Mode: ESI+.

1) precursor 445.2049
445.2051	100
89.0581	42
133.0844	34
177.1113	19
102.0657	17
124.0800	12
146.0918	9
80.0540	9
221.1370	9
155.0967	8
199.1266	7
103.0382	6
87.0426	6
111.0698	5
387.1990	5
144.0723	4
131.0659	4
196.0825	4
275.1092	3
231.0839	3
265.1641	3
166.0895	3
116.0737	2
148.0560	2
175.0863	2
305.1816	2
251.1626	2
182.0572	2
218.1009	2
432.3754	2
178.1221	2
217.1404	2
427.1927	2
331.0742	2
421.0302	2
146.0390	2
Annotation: Best ion formula, uncertain: C21H33O10+. This spectrum alone may not be enough to confirm it. Elutes at 3.7 min.

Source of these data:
Species: Homo sapiens
MS platform: maXis
Study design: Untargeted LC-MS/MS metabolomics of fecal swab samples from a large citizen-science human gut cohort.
Material: feces
Extract: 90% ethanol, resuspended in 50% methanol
Clinical group: healthy
Project: AmericanGut3K dataset
Tags: Fecal
